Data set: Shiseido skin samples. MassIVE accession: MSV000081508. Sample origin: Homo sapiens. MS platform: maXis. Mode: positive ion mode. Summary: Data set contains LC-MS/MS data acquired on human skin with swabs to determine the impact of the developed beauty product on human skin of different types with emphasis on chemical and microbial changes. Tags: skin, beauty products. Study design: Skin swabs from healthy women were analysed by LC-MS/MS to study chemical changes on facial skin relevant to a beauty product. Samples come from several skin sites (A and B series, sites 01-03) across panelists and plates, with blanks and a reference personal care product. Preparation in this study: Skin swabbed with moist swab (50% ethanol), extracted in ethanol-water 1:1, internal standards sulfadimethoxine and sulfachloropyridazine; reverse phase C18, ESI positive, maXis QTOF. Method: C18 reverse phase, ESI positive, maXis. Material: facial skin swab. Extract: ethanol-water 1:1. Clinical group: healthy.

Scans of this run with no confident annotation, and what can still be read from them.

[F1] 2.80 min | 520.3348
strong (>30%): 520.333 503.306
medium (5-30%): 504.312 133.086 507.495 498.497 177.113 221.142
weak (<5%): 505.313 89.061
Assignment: Best ion formula, uncertain: C22H50NO12+. Another ion of the same compound would help confirm this. Estimated probability 0.90.
Peak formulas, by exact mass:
  m/z 89.061 C4H9O2+
  m/z 133.086 C6H13O3+
  m/z 177.113 C8H17O4+
  m/z 503.306 C22H47O12+ (loss of NH3)
  m/z 520.333 C22H50NO12+ precursor

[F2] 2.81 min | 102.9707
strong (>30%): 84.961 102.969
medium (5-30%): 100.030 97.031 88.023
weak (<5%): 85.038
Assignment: Likely inorganic or metal-containing ion. A better scan would help confirm this. Estimated probability 0.76.

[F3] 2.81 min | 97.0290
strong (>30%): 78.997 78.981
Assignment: Best ion formula, uncertain: C5H5O2+. A better scan would help confirm this.

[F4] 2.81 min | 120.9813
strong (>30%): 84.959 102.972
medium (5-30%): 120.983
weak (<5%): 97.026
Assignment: Likely inorganic or metal-containing ion. A better scan would help confirm this. Estimated probability 0.75.

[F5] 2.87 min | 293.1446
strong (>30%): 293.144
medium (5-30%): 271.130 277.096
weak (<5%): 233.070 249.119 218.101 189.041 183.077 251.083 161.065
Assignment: Reads as calcium adduct ion (CaC15H25O3+). Estimated probability 0.55.

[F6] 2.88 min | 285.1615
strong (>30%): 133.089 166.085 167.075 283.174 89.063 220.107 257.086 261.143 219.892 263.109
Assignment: Best ion formula, uncertain: C17H21N2O2+. A better scan would help confirm this. Some main peaks are unassigned, so the spectrum may be mixed.

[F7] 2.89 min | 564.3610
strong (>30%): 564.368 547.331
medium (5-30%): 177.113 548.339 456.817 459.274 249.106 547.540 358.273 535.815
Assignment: Losses from the precursor: NH3 to 547.331.

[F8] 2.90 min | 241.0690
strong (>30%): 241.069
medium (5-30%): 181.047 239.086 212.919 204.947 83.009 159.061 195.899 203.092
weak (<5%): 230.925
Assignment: [M+Na]+ of C9H14O6; a weak lead is triacetin, CC(=O)OCC(COC(C)=O)OC(C)=O or something close to it.

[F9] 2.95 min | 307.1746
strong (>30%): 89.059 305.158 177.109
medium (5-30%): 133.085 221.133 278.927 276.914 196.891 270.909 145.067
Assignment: Unassigned.

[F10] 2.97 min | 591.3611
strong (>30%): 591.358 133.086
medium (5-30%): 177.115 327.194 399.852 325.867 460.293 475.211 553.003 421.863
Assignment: Likely HO-PEG13-OH, OCCOCCOCCOCCOCCOCCOCCOCCOCCOCCOCCOCCOCCO (C26H54O14, [M+H]+). Some main peaks are unassigned, so the spectrum may be mixed.

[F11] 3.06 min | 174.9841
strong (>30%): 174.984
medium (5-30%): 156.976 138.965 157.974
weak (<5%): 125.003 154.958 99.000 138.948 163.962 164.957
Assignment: Likely inorganic or metal-containing ion. A better scan would help confirm this. Estimated probability 0.77.

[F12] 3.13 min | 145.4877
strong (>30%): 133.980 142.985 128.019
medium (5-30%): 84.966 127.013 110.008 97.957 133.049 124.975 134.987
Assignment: Likely inorganic or metal-containing ion. Estimated probability 0.80.

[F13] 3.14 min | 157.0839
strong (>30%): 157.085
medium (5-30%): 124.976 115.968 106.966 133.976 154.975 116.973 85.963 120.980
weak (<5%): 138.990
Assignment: Likely inorganic or metal-containing ion. Estimated probability 0.80.

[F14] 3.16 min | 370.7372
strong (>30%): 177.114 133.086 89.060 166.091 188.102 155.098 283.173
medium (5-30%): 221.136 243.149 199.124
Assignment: Unknown.

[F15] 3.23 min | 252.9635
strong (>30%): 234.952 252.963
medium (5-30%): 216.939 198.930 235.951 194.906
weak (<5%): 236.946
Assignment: Likely inorganic or metal-containing ion. Estimated probability 0.80.
